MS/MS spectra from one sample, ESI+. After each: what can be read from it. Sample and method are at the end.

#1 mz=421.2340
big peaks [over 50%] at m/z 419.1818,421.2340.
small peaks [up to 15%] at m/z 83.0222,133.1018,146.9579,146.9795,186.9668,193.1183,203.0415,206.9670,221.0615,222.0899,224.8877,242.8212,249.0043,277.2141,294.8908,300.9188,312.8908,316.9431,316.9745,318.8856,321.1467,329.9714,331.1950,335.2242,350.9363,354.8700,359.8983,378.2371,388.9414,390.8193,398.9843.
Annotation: Ion formula probably C18H39NaO7P+. tR 8.5 min.

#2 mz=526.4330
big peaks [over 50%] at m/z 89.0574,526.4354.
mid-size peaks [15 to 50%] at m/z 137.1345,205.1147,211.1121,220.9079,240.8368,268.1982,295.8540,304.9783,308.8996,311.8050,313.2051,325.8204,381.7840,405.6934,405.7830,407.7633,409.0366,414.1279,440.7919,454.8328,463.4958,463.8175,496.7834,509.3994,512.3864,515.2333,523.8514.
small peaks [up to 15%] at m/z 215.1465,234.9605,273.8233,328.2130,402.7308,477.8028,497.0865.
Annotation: Ion formula probably C27H60NO8+. The call may need more than this one scan. tR 9.6 min.

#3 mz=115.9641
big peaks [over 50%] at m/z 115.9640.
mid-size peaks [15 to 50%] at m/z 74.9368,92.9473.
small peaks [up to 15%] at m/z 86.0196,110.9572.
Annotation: Reads as inorganic or metal-containing ion. A better scan would help confirm this. tR 10.0 min.

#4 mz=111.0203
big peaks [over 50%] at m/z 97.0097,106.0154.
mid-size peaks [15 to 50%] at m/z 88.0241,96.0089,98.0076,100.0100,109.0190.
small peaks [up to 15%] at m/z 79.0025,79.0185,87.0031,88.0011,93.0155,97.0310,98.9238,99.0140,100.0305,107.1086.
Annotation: No confident formula. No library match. tR 8.5 min.

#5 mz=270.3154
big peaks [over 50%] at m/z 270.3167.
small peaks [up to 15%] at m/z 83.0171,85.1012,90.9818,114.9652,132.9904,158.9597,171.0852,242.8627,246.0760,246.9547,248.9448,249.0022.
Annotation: Ion formula probably C18H40N+. tR 9.1 min.

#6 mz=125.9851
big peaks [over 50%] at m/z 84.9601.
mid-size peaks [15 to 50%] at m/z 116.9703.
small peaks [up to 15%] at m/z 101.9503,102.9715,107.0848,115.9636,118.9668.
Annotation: Reads as inorganic or metal-containing ion. tR 8.7 min.

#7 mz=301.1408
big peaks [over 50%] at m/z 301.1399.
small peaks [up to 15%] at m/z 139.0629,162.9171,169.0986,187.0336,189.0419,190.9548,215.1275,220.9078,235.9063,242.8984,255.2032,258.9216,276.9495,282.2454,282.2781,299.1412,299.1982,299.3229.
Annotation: Ion formula C16H22NaO4+; adduct and structure open. Another ion of the same compound would help confirm this. tR 8.7 min.

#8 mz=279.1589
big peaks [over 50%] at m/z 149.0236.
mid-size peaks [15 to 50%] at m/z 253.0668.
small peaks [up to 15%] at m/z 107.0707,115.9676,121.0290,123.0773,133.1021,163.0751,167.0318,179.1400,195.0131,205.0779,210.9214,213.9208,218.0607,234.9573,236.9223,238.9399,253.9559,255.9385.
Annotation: Ion C16H23O4+, likely [M+H]+ of C16H22O4; structure open. Class: Benzene and substituted derivatives. tR 8.7 min.
Peak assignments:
m/z 107.0707 C4H11O3+
m/z 121.0290 C7H5O2+
m/z 133.1021 C10H13+
m/z 149.0236 C8H5O3+
m/z 163.0751 C10H11O2+
Possible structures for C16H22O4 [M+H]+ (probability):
Dibutyl phthalate, CCCCOC(=O)c1ccccc1C(=O)OCCCC (9%)
Diisobutyl phthalate, CC(C)COC(=O)c1ccccc1C(=O)OCC(C)C (5%)
Octyl hydrogen phthalate, CCCCCCCCOC(=O)c1ccccc1C(=O)O (3%)
none of these (83%)

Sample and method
Sample origin: Mus musculus
Mass spectrometer: Bruker impact HD (Q-TOF)
Material: urine
Time: embryonic day 17.5
Project: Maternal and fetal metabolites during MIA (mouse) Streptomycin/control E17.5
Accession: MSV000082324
